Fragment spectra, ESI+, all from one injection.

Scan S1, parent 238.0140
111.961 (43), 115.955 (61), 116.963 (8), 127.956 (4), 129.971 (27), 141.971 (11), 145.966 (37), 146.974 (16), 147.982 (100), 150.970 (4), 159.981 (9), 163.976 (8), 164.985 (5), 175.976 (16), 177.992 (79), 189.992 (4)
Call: Reads as inorganic or metal-containing ion. Confidence 0.80. tR 0.6 min.

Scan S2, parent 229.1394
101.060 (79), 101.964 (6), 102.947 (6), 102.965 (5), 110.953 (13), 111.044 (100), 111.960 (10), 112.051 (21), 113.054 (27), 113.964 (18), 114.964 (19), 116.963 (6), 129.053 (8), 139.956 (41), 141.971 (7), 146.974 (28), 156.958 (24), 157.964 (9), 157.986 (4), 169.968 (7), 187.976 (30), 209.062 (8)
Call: Unknown. tR 0.6 min.

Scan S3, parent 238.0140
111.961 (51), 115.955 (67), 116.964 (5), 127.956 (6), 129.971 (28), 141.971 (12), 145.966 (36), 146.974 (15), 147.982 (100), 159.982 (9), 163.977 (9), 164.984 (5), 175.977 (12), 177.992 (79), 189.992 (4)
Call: Reads as inorganic or metal-containing ion. Confidence 0.80. tR 0.6 min.

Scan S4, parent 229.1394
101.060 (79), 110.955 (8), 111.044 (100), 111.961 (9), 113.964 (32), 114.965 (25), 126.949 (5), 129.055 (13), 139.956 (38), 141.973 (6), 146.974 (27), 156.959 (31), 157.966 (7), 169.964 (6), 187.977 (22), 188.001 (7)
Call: Not annotated. tR 0.6 min.

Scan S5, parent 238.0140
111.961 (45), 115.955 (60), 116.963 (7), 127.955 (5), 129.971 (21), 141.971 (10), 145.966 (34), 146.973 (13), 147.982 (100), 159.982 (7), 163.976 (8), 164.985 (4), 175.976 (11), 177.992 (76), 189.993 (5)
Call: Reads as inorganic or metal-containing ion. Confidence 0.80. tR 0.6 min.

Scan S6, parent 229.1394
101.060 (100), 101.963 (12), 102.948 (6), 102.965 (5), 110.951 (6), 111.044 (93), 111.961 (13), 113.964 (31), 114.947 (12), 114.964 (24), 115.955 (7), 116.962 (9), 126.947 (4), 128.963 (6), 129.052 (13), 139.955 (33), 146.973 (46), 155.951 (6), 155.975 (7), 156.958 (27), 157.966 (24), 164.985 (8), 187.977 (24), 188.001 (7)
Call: No confident match or formula. tR 0.6 min.

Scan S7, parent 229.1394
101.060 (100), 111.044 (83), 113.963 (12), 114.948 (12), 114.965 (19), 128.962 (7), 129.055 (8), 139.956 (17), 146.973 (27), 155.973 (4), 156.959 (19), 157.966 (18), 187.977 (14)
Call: No confident match or formula. tR 0.7 min.

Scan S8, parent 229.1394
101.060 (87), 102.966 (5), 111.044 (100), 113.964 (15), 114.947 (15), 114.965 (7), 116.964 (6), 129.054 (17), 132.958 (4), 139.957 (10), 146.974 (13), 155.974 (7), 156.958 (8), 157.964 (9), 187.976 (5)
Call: Unknown. tR 0.7 min.

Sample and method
Sample origin: Streptomyces sp. MBT84
Mass spectrometer: Shimadzu 9030 QTOF mass spectrometer
This injection: medium: minimal medium agar with 1% glycerol, 0.5% mannitol, 25 mM TES; treatment: control (no catechol); material: agar culture extract; time: 5 days
Title: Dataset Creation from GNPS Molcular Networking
